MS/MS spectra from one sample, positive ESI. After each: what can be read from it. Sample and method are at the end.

add_spectrum(Spectrum=1, PrecursorMz=367.2473, Charge="1+", peak_list=[(367.2469, 100, "C21H35O5+ precursor"), (339.4202, 2), (334.8157, 2), (308.2588, 16), (293.2114, 13, "C18H29O3+ (loss of C3H6O2)"), (275.2021, 5, "C18H27O2+ (loss of C3H8O3)"), (184.0739, 3, "C9H12O4+•"), (177.1270, 4, "C12H17O+"), (161.1333, 3, "C12H17+"), (151.1122, 3, "C10H15O+"), (137.0966, 10, "C9H13O+"), (133.1015, 9, "C10H13+"), (125.0961, 10, "C8H13O+"), (121.1009, 3, "C9H13+"), (119.0855, 4, "C9H11+"), (109.1013, 5, "C8H13+"), (107.0856, 4, "C8H11+"), (105.0703, 2, "C8H9+"), (99.0807, 8, "C6H11O+"), (95.0858, 4, "C7H11+"), (93.0701, 10, "C7H9+"), (91.0547, 4, "C7H7+"), (83.0859, 5, "C6H11+"), (81.0701, 4, "C6H9+"), (71.0859, 4, "C5H11+"), (69.0704, 4, "C5H9+"), (67.0547, 4, "C5H7+"), (55.0548, 3, "C4H7+")])
Tentative composition C21H35O5+. A better scan would help confirm this. Estimated probability 0.74. Retention time: 353 s.

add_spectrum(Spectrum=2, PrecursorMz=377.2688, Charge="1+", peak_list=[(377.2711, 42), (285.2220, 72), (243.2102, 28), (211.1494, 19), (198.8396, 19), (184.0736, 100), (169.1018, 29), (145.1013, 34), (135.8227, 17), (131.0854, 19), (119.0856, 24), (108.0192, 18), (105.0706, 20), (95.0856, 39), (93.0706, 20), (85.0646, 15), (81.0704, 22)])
Formula candidates: C23H37O4+ (score 0.89, explains 80%). Assuming C23H37O4+: peaks explained: 285.2220 C20H29O+, 243.2102 C18H27+, 169.1018 C13H13+, 145.1013 C11H13+, 131.0854 C10H11+, 119.0856 C9H11+, 105.0706 C8H9+, 95.0856 C7H11+, 93.0706 C7H9+, 85.0646 C5H9O+, 81.0704 C6H9+. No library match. Retention time: 351 s.

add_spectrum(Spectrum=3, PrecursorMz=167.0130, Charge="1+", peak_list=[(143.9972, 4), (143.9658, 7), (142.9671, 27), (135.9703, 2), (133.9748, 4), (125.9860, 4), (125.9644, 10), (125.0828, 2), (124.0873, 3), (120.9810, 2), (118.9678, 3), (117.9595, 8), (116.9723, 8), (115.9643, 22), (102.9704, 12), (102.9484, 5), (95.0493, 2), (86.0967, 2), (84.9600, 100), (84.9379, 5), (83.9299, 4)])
Reads as inorganic or metal-containing ion. Estimated probability 0.80. Retention time: 356 s.

add_spectrum(Spectrum=4, PrecursorMz=1039.6735, Charge="1+", peak_list=[(520.3402, 28), (419.4478, 4), (374.9703, 3), (307.9299, 3), (261.7870, 3), (208.2026, 3), (184.0736, 99, "C5H15NO4P+"), (177.1290, 3), (125.0003, 4), (120.0812, 7, "C8H10N+"), (104.1072, 100, "C5H14NO+"), (86.0965, 23, "C5H12N+"), (84.0447, 6, "C4H6NO+"), (72.0813, 6, "C4H10N+"), (70.0657, 7, "C4H8N+"), (60.0764, 4)])
Tentative composition C52H101N2O14P2+. Estimated probability 0.80. Retention time: 362 s.

add_spectrum(Spectrum=5, PrecursorMz=194.1179, Charge="1+", peak_list=[(194.1178, 100, "C11H16NO2+ precursor"), (148.9771, 4), (136.0480, 1), (135.0443, 52, "C8H7O2+ (loss of C3H9N)"), (130.9886, 2), (130.9767, 1), (130.9664, 3), (129.9790, 4), (112.9786, 6), (112.9672, 8), (111.9687, 8), (107.0493, 3, "C7H7O+ (loss of C4H9NO)"), (95.0491, 1), (81.0702, 1), (71.9522, 5), (70.9423, 1), (58.0658, 15, "C3H8N+")])
Tentatively (4-carboxyphenyl)methyl-trimethylazanium, C[N+](C)(C)Cc1ccc(C(=O)O)cc1 (C11H16NO2, [M]+). Estimated probability 0.52. Retention time: 357 s.
Structure candidates for C11H16NO2 [M]+, most likely first: (4-carboxyphenyl)methyl-trimethylazanium, C[N+](C)(C)Cc1ccc(C(=O)O)cc1 (0.52) | not listed (0.48)

add_spectrum(Spectrum=6, PrecursorMz=548.2740, Charge="1+", peak_list=[(548.2731, 9, "C27H44NNaO7P+ precursor"), (506.2354, 8), (505.2329, 77, "C25H39NaO7P+ (loss of C2H5N)"), (502.3335, 3), (487.2239, 26, "C25H37NaO6P+ (loss of C2H7NO)"), (425.2668, 7), (407.2574, 3), (385.2729, 3), (335.1682, 3), (195.0033, 17, "C3H9NaO6P+"), (185.0764, 3), (184.0738, 65), (176.9926, 9, "C3H7NaO5P+"), (164.0090, 3), (145.9984, 3), (125.0001, 4), (120.9663, 16), (105.1105, 3), (105.0701, 4), (104.1072, 100, "C5H14NO+"), (95.0858, 8, "C7H11+"), (93.0700, 4), (91.0545, 6, "C7H7+"), (86.0967, 33, "C5H12N+"), (81.0702, 3), (79.0547, 6, "C6H7+"), (67.0547, 7, "C5H7+"), (60.0813, 8, "C3H10N+")])
A weak lead: LPE 22:6, C27H44NO7P, [M+Na]+. Estimated probability 0.58. Retention time: 360 s.

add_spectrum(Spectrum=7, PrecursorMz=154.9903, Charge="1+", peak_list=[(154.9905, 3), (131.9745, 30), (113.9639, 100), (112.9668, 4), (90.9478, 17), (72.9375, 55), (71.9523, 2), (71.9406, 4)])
Reads as inorganic or metal-containing ion. Estimated probability 0.80. Retention time: 361 s.

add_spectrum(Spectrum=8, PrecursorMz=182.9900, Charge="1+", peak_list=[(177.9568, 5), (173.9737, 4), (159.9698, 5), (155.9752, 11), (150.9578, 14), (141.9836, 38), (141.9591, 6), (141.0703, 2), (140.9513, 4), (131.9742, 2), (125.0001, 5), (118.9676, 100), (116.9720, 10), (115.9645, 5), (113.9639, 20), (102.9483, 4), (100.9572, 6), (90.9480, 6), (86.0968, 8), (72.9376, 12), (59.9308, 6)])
Reads as inorganic or metal-containing ion. Estimated probability 0.80. Retention time: 351 s.

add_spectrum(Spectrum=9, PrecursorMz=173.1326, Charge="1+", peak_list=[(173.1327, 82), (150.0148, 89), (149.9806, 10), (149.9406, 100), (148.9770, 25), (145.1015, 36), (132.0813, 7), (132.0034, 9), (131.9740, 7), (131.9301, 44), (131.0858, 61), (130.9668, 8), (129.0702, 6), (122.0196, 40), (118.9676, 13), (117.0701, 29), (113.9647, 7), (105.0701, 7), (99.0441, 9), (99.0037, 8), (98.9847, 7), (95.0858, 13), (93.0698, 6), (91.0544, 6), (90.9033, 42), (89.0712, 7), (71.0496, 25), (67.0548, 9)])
Tentative composition C13H17+. Much of the strong signal is not assigned to this ion. Retention time: 351 s.

add_spectrum(Spectrum=10, PrecursorMz=554.3825, Charge="1+", peak_list=[(534.3755, 2), (522.3546, 4), (258.1108, 40, "C8H21NO6P+"), (216.0826, 2), (184.0735, 18, "C5H15NO4P+"), (125.0001, 4), (104.1072, 100, "C5H14NO+"), (86.0967, 9, "C5H12N+")])
A weak lead: LPC 19:0;O, C27H56NO8P, [M+H]+. Estimated probability 0.75. Retention time: 357 s.

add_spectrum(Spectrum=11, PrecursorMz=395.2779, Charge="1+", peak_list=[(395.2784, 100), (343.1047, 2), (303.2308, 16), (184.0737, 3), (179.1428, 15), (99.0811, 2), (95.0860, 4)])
Fragments with one fitting formula: 99.0811 C6H11O+, 95.0860 C7H11+. No confident formula. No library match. Retention time: 359 s.

add_spectrum(Spectrum=12, PrecursorMz=590.3223, Charge="1+", peak_list=[(590.3234, 2, "C30H50NNaO7P+ precursor"), (531.2500, 26, "C27H41NaO7P+ (loss of C3H9N)"), (408.2600, 2), (407.2564, 22), (385.2744, 9, "C25H37O3+"), (184.0740, 4), (146.9820, 100, "C2H5NaO4P+"), (131.0860, 5, "C10H11+"), (119.0855, 3), (117.0701, 2), (107.0858, 2), (105.0702, 6, "C8H9+"), (104.1075, 9, "C5H14NO+"), (95.0856, 6, "C7H11+"), (93.0700, 10, "C7H9+"), (91.0545, 7, "C7H7+"), (86.0967, 46, "C5H12N+"), (81.0703, 7, "C6H9+"), (79.0546, 9, "C6H7+"), (67.0547, 11, "C5H7+")])
A weak lead: LPC 22:6, C30H50NO7P, [M+Na]+. Estimated probability 0.60. Retention time: 358 s.

add_spectrum(Spectrum=13, PrecursorMz=240.0998, Charge="1+", peak_list=[(240.1001, 100, "C8H19NO5P+ precursor"), (184.0737, 2), (181.0264, 45, "C5H10O5P+ (loss of C3H9N)"), (125.0001, 66, "C2H6O4P+"), (98.9844, 2), (95.0858, 2), (86.0967, 62, "C5H12N+"), (71.0860, 2), (71.0733, 2), (57.0704, 3, "C4H9+")])
[M]+ of C8H19NO5P; a weak lead is C[N+](C)(C)CCOP(=O)(O)OCCC=O or something close to it. Likely class: Organic phosphoric acids and derivatives. Estimated probability 0.50. Retention time: 366 s.
Structure candidates, most likely first: Glycero-3-phosphocholine, C[N+](C)(C)CCOP(=O)([O-])OCC(O)CO as [M+H-H2O]+ (0.30) | C[N+](C)(C)CCOP(=O)(O)OCCC=O as [M]+ (0.21) | C[N+](C)(C)CCOP(=O)([O-])OCC1CO1 as [M+H]+ (0.06) | 2-oxopropyl 2-(trimethylazaniumyl)ethyl phosphate, CC(=O)COP(=O)([O-])OCC[N+](C)(C)C as [M]+ (0.06) | not listed (0.37)

add_spectrum(Spectrum=14, PrecursorMz=357.2047, Charge="1+", peak_list=[(357.2044, 100, "C20H30NaO4+ precursor"), (339.2309, 2), (249.1096, 17, "C12H18NaO4+"), (247.1311, 3, "C13H20NaO3+"), (193.8572, 2), (184.0724, 4, "C9H12O4+•"), (184.0563, 2), (131.0864, 2, "C10H11+"), (123.8835, 2), (104.9245, 2), (81.0703, 2, "C6H9+")])
Tentative composition C20H30NaO4+. Estimated probability 0.66. Retention time: 359 s.

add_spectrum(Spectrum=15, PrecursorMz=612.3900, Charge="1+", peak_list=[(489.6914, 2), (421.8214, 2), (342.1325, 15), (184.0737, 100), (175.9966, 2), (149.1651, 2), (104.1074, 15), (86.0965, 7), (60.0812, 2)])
Fragments with one fitting formula: 104.1074 C5H14NO+, 86.0965 C5H12N+. Often a marker: 104.1074 (choline); isomers are possible. No confident formula. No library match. Retention time: 357 s.

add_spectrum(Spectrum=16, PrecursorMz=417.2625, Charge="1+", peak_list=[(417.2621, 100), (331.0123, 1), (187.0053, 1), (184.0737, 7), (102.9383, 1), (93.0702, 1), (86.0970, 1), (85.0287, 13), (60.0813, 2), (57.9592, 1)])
Fragments with one fitting formula: 93.0702 C7H9+, 86.0970 C5H12N+, 85.0287 C4H5O2+, 60.0813 C3H10N+. Often a marker: 85.0287 (the acylcarnitine marker); isomers are possible. No confident formula. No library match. Retention time: 359 s.

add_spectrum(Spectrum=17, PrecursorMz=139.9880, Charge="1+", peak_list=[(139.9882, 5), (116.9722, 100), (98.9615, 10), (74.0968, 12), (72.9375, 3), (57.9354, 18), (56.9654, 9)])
Reads as inorganic or metal-containing ion. A better scan would help confirm this. Estimated probability 0.78. Retention time: 364 s.

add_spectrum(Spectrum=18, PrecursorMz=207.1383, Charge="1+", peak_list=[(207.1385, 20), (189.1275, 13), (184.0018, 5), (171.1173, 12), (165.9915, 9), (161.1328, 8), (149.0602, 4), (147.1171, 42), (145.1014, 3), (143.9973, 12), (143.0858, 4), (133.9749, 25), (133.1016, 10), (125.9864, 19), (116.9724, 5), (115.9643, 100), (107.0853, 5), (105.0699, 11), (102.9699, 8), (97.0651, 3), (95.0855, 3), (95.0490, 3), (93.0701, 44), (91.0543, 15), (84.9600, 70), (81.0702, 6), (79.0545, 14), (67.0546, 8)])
Tentative composition C13H19O2+. Much of the strong signal is not assigned to this ion. Retention time: 352 s.

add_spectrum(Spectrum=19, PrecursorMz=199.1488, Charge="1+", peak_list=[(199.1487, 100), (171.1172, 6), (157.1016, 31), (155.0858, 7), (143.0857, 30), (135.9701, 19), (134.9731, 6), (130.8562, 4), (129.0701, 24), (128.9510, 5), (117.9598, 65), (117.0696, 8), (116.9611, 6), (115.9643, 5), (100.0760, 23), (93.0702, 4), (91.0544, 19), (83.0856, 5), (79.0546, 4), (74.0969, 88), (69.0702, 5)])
Tentative composition C15H19+. Retention time: 352 s.

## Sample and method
Organism: Mus musculus
Mass spectrometer: Q Exactive
Preparation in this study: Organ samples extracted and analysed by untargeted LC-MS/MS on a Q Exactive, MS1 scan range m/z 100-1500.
Sample metadata: sex: female
Data set: ABX 3D Mouse Plates 22-28
Repository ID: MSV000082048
